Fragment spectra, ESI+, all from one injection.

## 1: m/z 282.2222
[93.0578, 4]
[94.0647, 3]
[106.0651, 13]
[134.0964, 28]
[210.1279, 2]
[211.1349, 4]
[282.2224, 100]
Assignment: [M+H]+ of C20H27N; best candidate, uncertain: N-phenyl-4-(2,4,4-trimethylpentan-2-yl)aniline, CC(C)(C)CC(C)(C)c1ccc(Nc2ccccc2)cc1. Likely class: Benzene and substituted derivatives. Estimated probability 0.55. Retention 1143 s.
Peaks: 282.2224 C20H28N+ (precursor) | 211.1349 C15H17N+• | 210.1279 C15H16N+ | 134.0964 C9H12N+ | 106.0651 C7H8N+ | 94.0647 C6H8N+ | 93.0578 C6H7N+•
Chance of each structure for C20H27N [M+H]+: N-phenyl-4-(2,4,4-trimethylpentan-2-yl)aniline, CC(C)(C)CC(C)(C)c1ccc(Nc2ccccc2)cc1: 55% | DBDPA, CC(C)(C)c1ccc(Nc2ccc(C(C)(C)C)cc2)cc1: 10% | 4-(2-methylheptan-2-yl)-N-phenylaniline, CCCCCC(C)(C)c1ccc(Nc2ccccc2)cc1: 6% | none of these: 29%

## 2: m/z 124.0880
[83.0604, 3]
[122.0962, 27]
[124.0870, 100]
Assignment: Tentative composition C6H10N3+. Retention 1153 s.

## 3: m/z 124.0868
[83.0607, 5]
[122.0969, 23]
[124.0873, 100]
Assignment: Tentative composition C6H10N3+. Retention 1166 s.

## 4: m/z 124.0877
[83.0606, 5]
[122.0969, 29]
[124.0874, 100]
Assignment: Tentative composition C6H10N3+. Retention 1168 s.

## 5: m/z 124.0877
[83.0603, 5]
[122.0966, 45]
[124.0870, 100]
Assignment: Tentative composition C6H10N3+. Retention 1180 s.

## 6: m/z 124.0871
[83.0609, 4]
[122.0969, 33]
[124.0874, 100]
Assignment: Tentative composition C6H10N3+. Retention 1184 s.

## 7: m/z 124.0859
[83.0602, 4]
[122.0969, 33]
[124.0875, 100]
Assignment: Likely formula C6H9N3 ([M+H]+, ion C6H10N3+). Retention 1187 s.

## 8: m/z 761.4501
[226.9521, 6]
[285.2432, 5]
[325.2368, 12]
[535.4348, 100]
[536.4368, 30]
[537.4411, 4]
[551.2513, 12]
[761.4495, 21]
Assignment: A weak lead: SQDG 28:0, C37H70O12S, [M+Na]+. Estimated probability 0.67. Retention 1188 s.
Peaks: 761.4495 C37H70NaO12S+ (precursor) | 285.2432 C17H33O3+

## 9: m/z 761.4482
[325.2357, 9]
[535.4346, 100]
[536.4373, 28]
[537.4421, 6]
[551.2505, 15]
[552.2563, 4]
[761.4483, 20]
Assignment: A weak lead: SQDG 28:0, C37H70O12S, [M+Na]+. This scan alone may not settle the call. Estimated probability 0.63. Retention 1190 s.
Peaks: 761.4483 C37H70NaO12S+ (precursor) | 325.2357 C17H34NaO4+

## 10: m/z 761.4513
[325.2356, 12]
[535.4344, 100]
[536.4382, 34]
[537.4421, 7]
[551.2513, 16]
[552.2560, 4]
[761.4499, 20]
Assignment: A weak lead: SQDG 28:0, C37H70O12S, [M+Na]+. Estimated probability 0.66. Retention 1191 s.
Peaks: 761.4499 C37H70NaO12S+ (precursor) | 325.2356 C17H34NaO4+

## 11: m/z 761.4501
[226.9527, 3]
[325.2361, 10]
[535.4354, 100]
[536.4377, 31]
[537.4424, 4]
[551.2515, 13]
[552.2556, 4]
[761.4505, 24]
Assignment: A weak lead: SQDG 28:0, C37H70O12S, [M+Na]+. Estimated probability 0.66. Retention 1193 s.

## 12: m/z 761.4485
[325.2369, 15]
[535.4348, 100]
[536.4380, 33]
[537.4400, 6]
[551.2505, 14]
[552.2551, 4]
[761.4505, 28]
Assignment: A weak lead: SQDG 28:0, C37H70O12S, [M+Na]+. This scan alone may not settle the call. Estimated probability 0.61. Retention 1196 s.

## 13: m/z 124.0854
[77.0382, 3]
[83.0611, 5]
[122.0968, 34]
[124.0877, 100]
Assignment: Likely formula C6H9N3 ([M+H]+, ion C6H10N3+). Retention 1197 s.

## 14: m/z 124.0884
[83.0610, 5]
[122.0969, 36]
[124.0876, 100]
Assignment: Tentative composition C6H10N3+. Retention 1202 s.

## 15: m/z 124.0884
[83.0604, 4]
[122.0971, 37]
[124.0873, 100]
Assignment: Tentative composition C6H10N3+. Retention 1205 s.

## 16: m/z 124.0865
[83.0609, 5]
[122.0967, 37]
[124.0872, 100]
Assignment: Tentative composition C6H10N3+. Retention 1207 s.

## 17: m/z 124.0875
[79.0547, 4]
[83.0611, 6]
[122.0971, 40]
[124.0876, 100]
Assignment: Tentative composition C6H10N3+. Retention 1218 s.

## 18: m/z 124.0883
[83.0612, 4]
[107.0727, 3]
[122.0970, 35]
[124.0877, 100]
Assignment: Tentative composition C6H10N3+. Retention 1219 s.

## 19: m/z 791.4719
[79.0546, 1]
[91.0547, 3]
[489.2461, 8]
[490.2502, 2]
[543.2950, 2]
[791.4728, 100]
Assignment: Fragments with one fitting formula: 91.0547 C7H7+, 79.0546 C6H7+. Possible markers: 91.0547 (benzyl or tropylium). Retention 1228 s.

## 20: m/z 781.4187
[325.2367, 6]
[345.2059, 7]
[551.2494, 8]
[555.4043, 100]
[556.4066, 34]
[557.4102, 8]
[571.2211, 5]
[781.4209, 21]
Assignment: Tentative composition C44H61O12+. This ion alone may not settle the call. Estimated probability 0.76. Retention 1229 s.
Peaks: 781.4209 C44H61O12+ (precursor) | 571.2211 C30H35O11+ | 555.4043 C35H55O5+ | 551.2494 C28H39O11+ | 345.2059 C21H29O4+ | 325.2367 C19H33O4+

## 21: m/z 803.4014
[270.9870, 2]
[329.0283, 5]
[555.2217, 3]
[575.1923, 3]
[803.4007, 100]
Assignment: Tentative composition C44H60NaO12+. This scan alone may not settle the call. Estimated probability 0.78. Retention 1230 s.
Peaks: 803.4007 C44H60NaO12+ (precursor) | 575.1923 C30H32NaO10+

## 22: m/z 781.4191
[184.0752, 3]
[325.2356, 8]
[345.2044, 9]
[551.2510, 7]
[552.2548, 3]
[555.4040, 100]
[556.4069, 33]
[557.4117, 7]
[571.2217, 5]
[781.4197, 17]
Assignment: Tentative composition C44H61O12+. This ion alone may not settle the call. Estimated probability 0.73. Retention 1230 s.
Peaks: 781.4197 C44H61O12+ (precursor) | 555.4040 C35H55O5+ | 551.2510 C28H39O11+

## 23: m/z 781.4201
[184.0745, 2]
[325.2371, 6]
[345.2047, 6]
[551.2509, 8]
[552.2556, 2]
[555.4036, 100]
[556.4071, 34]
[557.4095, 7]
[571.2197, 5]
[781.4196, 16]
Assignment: Tentative composition C44H61O12+. This ion alone may not settle the call. Estimated probability 0.54. Retention 1231 s.
Peaks: 781.4196 C44H61O12+ (precursor) | 571.2197 C30H35O11+ | 555.4036 C35H55O5+ | 551.2509 C28H39O11+ | 345.2047 C21H29O4+ | 325.2371 C19H33O4+

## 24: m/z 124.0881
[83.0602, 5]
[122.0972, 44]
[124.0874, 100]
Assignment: Tentative composition C6H10N3+. Retention 1232 s.

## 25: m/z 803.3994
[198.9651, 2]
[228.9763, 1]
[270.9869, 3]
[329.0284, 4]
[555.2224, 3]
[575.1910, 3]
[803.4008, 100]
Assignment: Tentative composition C44H60NaO12+. This scan alone may not settle the call. Estimated probability 0.80. Retention 1233 s.
Peaks: 803.4008 C44H60NaO12+ (precursor) | 575.1910 C30H32NaO10+

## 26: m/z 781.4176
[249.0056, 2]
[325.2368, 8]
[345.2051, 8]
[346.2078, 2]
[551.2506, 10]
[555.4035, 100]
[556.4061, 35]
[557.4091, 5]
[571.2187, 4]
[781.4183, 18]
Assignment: Tentative composition C44H61O12+. This ion alone may not settle the call. Estimated probability 0.65. Retention 1233 s.
Peaks: 781.4183 C44H61O12+ (precursor) | 571.2187 C30H35O11+ | 555.4035 C35H55O5+ | 551.2506 C28H39O11+ | 345.2051 C21H29O4+ | 325.2368 C19H33O4+

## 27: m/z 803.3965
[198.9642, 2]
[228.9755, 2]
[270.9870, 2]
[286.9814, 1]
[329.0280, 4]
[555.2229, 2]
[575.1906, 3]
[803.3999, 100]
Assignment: Tentative composition C44H60NaO12+. This scan alone may not settle the call. Estimated probability 0.77. Retention 1235 s.
Peaks: 803.3999 C44H60NaO12+ (precursor) | 575.1906 C30H32NaO10+

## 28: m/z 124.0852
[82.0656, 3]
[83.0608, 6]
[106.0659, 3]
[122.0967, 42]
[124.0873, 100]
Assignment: Likely formula C6H9N3 ([M+H]+, ion C6H10N3+). Retention 1235 s.

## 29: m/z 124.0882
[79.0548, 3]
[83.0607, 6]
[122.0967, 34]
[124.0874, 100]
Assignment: Likely formula C6H9N3 ([M+H]+, ion C6H10N3+). Retention 1241 s.

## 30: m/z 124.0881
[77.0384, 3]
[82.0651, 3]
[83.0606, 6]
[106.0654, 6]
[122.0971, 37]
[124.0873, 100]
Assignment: Likely formula C6H9N3 ([M+H]+, ion C6H10N3+). Retention 1243 s.

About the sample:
Sample origin: Pseudo-nitzschia multistriata
MS platform: Bruker Daltonics maXis series
This injection: medium: artificial sea water; material: cell pellet endo-metabolites
Title: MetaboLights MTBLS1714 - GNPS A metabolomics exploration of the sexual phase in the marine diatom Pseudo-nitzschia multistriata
